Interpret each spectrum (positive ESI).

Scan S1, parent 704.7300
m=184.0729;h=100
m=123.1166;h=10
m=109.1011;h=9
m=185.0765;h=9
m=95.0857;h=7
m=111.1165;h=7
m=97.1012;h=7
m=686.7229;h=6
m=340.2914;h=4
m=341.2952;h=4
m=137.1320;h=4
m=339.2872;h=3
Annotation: By mass alone: 123.1166 C9H15+, 111.1165 C8H15+, 109.1011 C8H13+, 97.1012 C7H13+, 95.0857 C7H11+. No confident formula. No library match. RT = 69.0 min

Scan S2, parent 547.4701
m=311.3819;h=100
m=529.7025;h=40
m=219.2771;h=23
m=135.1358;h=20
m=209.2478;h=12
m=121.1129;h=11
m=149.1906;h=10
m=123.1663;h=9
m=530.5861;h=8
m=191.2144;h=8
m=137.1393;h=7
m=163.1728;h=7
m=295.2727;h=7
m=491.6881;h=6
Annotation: Composition C35H63O4+; not identified further. This scan alone may not settle the call. RT = 69.0 min

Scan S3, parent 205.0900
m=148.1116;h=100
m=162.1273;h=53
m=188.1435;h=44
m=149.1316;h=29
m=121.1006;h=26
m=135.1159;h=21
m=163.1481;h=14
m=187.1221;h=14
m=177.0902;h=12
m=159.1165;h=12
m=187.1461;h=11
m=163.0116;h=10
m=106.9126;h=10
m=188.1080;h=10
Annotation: By mass alone: 159.1165 C12H15+. No confident formula. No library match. RT = 69.1 min

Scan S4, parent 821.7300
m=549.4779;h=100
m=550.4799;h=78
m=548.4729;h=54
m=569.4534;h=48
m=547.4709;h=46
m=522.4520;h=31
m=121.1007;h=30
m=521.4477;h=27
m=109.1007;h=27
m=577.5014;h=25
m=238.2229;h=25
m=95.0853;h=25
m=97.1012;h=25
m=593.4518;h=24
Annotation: By mass alone: 121.1007 C9H13+, 109.1007 C8H13+, 97.1012 C7H13+, 95.0853 C7H11+. No confident formula. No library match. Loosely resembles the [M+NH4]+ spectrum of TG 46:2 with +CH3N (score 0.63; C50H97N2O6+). RT = 69.1 min

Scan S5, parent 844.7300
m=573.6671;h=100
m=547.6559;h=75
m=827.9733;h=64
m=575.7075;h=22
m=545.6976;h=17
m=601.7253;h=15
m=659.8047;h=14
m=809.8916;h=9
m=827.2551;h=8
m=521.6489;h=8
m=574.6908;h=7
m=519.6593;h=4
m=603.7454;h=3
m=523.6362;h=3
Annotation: Composition C53H98NO6+; not identified further. This scan alone may not settle the call. RT = 69.2 min

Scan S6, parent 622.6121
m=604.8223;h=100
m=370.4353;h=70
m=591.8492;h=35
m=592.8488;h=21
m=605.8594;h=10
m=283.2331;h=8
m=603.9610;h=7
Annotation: Tentative composition C40H80NO3+. This scan alone may not settle the call. RT = 69.2 min

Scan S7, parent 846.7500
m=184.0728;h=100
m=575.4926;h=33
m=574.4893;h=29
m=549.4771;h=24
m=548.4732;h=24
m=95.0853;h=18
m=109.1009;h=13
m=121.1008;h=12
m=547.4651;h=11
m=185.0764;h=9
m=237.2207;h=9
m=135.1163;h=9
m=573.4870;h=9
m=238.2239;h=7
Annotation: By mass alone: 135.1163 C10H15+, 121.1008 C9H13+, 109.1009 C8H13+, 95.0853 C7H11+. No confident formula. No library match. RT = 69.2 min

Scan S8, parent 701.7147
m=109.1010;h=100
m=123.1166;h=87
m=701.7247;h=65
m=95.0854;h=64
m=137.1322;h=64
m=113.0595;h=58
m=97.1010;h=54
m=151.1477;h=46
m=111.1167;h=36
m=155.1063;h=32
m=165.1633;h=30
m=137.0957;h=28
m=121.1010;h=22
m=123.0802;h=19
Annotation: Formula candidates: C48H93O2+ 0.75. If C48H93O2+: peaks explained: 165.1633 C12H21+, 155.1063 C9H15O2+, 151.1477 C11H19+, 137.1322 C10H17+, 137.0957 C9H13O+, 123.1166 C9H15+, 123.0802 C8H11O+, 121.1010 C9H13+, 113.0595 C6H9O2+, 111.1167 C8H15+, 109.1010 C8H13+, 97.1010 C7H13+, 95.0854 C7H11+. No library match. RT = 69.3 min

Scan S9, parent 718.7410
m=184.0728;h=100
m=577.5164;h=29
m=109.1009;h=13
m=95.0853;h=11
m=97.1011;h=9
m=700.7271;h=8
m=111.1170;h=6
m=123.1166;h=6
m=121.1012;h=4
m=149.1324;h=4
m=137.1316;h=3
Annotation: By mass alone: 123.1166 C9H15+, 111.1170 C8H15+, 109.1009 C8H13+, 97.1011 C7H13+, 95.0853 C7H11+. No confident formula. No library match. RT = 69.3 min

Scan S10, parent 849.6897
m=849.6919;h=100 C53H94NaO6+ precursor
m=595.4681;h=17
m=573.4858;h=13
m=547.4709;h=12
m=569.4524;h=12
m=567.4381;h=4
m=95.0854;h=3 C7H11+
m=545.4549;h=3
m=623.4993;h=3
m=601.5173;h=2
m=237.2208;h=2 C16H29O+
m=109.1010;h=2 C8H13+
m=121.1008;h=2 C9H13+
m=135.1163;h=2 C10H15+
Annotation: Tentative composition C53H94NaO6+. RT = 69.3 min

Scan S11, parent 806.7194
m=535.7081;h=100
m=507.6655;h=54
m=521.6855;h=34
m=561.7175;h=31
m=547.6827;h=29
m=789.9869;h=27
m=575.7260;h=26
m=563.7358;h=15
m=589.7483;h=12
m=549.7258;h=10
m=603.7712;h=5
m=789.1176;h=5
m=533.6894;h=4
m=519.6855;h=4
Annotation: Composition C50H96NO6+; not identified further. This scan alone may not settle the call. RT = 69.4 min

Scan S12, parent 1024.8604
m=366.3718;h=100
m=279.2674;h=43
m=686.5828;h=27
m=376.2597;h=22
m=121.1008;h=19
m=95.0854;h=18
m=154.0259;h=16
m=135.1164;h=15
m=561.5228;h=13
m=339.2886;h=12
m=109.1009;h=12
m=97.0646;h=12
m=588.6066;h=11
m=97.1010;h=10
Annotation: By mass alone: 135.1164 C10H15+, 121.1008 C9H13+, 109.1009 C8H13+, 97.1010 C7H13+, 95.0854 C7H11+. No confident formula. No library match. RT = 69.4 min

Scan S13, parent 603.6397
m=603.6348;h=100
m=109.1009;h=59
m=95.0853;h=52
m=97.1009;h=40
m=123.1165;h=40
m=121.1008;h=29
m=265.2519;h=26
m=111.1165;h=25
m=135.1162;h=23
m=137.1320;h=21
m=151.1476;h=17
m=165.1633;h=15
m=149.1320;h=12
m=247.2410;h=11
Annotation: Formula candidates: C42H83O+ 0.62. Top candidate: [M+H]+ of C42H82O. If C42H83O+: main product ions: 265.2519 C18H33O+, 247.2410 C18H31+, 165.1633 C12H21+, 151.1476 C11H19+, 149.1320 C11H17+, 137.1320 C10H17+, 135.1162 C10H15+, 123.1165 C9H15+, 121.1008 C9H13+, 111.1165 C8H15+, 109.1009 C8H13+, 97.1009 C7H13+, 95.0853 C7H11+. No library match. RT = 69.5 min

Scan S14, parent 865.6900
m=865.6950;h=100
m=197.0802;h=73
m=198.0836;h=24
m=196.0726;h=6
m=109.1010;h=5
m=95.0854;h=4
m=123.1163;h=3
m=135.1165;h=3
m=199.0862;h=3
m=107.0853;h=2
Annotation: By mass alone: 109.1010 C8H13+, 95.0854 C7H11+. No confident formula. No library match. RT = 69.6 min

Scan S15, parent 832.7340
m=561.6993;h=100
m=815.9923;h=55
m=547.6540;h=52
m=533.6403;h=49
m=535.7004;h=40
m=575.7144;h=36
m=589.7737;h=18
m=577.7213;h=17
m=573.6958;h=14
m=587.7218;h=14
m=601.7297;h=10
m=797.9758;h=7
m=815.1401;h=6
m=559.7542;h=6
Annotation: Composition C52H98NO6+; not identified further. This scan alone may not settle the call. RT = 69.6 min

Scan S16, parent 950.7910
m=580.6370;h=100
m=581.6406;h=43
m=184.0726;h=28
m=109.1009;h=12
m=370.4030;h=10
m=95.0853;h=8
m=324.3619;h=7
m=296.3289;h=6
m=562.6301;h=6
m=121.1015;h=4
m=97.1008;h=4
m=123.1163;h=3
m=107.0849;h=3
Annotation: By mass alone: 109.1009 C8H13+, 95.0853 C7H11+. No confident formula. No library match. RT = 69.6 min

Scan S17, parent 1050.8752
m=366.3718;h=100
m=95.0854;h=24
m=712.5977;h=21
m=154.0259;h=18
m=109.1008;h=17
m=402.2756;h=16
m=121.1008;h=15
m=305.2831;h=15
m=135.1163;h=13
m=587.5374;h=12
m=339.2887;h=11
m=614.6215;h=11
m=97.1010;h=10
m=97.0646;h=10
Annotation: By mass alone: 135.1163 C10H15+, 121.1008 C9H13+, 109.1008 C8H13+, 97.1010 C7H13+, 95.0854 C7H11+. No confident formula. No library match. RT = 69.6 min

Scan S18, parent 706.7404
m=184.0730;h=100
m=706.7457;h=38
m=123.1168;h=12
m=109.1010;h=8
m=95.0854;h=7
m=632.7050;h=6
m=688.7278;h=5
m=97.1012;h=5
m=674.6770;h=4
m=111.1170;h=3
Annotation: By mass alone: 123.1168 C9H15+, 109.1010 C8H13+, 95.0854 C7H11+. No confident formula. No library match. RT = 69.7 min

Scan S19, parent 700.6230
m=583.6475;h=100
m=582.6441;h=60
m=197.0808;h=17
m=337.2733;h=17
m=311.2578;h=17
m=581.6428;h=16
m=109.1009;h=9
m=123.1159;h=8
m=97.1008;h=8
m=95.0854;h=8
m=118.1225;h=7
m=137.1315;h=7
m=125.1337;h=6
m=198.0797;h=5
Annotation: By mass alone: 137.1315 C10H17+, 123.1159 C9H15+, 118.1225 C6H16NO+, 109.1009 C8H13+, 97.1008 C7H13+, 95.0854 C7H11+. No confident formula. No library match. RT = 69.7 min

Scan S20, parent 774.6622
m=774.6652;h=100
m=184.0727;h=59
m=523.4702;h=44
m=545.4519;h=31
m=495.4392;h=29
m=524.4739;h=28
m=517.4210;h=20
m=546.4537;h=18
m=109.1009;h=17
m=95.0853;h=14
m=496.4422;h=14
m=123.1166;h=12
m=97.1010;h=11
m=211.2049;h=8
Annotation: By mass alone: 123.1166 C9H15+, 109.1009 C8H13+, 97.1010 C7H13+, 95.0853 C7H11+. No confident formula. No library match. RT = 69.7 min

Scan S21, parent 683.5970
m=552.6063;h=100
m=143.0157;h=77 C6H7O2S+
m=115.0210;h=57 C5H7OS+
m=201.1268;h=50 C14H17O+
m=202.1301;h=22
m=580.6376;h=20
m=296.3304;h=17
m=132.1379;h=17
m=173.0956;h=13 C12H13O+
m=135.0801;h=7 C9H11O+
m=534.5959;h=6
m=174.0988;h=5
m=149.0954;h=4
m=175.1110;h=4
Annotation: Tentative composition C42H83O4S+. This scan alone may not settle the call. Confidence 0.66. RT = 69.8 min

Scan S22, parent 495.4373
m=495.4396;h=100 C31H59O4+ precursor
m=95.0854;h=51 C7H11+
m=109.1009;h=38 C8H13+
m=123.1165;h=22 C9H15+
m=211.2050;h=22 C14H27O+
m=97.1010;h=13 C7H13+
m=111.1166;h=10 C8H15+
m=183.1740;h=9 C12H23O+
m=137.1320;h=9 C10H17+
m=239.2364;h=7 C16H31O+
m=193.1948;h=3 C14H25+
m=151.1474;h=3 C11H19+
m=165.1631;h=2 C12H21+
m=439.2024;h=2
Annotation: Tentative composition C31H59O4+. RT = 69.8 min

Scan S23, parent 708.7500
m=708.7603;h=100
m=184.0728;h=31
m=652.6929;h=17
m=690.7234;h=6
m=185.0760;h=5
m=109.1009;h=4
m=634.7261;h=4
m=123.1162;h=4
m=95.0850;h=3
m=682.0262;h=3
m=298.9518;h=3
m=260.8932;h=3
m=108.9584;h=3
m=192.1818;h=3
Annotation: By mass alone: 123.1162 C9H15+, 109.1009 C8H13+, 95.0850 C7H11+. No confident formula. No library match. RT = 69.8 min

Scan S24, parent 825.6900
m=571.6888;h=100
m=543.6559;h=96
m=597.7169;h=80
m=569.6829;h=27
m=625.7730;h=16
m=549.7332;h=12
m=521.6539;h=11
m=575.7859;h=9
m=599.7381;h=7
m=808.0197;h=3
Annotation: Composition C51H94NaO6+; not identified further. This scan alone may not settle the call. RT = 69.9 min

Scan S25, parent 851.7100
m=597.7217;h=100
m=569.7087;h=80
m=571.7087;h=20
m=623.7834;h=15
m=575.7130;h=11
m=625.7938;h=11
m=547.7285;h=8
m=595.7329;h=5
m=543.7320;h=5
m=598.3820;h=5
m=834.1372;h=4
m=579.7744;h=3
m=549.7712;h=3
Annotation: Composition C53H96NaO6+; not identified further. This scan alone may not settle the call. RT = 70.0 min

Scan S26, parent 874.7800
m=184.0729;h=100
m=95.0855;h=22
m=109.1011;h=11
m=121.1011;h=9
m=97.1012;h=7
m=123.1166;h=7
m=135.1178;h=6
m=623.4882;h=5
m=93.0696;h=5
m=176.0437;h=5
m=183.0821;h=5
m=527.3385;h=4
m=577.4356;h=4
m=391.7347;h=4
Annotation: By mass alone: 123.1166 C9H15+, 121.1011 C9H13+, 109.1011 C8H13+, 97.1012 C7H13+, 95.0855 C7H11+. No confident formula. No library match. RT = 70.0 min

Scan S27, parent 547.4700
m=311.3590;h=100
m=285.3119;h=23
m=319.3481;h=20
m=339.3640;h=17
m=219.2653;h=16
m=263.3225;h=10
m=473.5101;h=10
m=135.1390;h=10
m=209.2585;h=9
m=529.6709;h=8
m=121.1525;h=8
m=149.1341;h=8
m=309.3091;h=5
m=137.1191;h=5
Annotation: Composition C35H63O4+; not identified further. This scan alone may not settle the call. Much of the strong signal is not assigned to this ion. RT = 70.1 min

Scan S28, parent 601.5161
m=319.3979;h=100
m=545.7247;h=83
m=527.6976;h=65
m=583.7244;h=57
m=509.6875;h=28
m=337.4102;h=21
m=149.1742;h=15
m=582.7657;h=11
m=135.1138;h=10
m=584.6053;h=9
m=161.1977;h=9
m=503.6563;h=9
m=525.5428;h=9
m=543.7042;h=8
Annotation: Tentative composition C39H69O4+. This scan alone may not settle the call. RT = 70.2 min

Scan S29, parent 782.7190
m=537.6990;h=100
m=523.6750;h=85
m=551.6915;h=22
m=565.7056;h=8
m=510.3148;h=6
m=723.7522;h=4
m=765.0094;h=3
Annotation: Composition C48H96NO6+; not identified further. This scan alone may not settle the call. RT = 70.2 min

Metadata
Organism: Homo sapiens
Instrument: LTQ Orbitrap Velos
Time: 12 h
Method: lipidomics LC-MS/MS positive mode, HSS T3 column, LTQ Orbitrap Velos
Material: primary human airway epithelial cells
Treatment: icMERS-CoV infection
Study: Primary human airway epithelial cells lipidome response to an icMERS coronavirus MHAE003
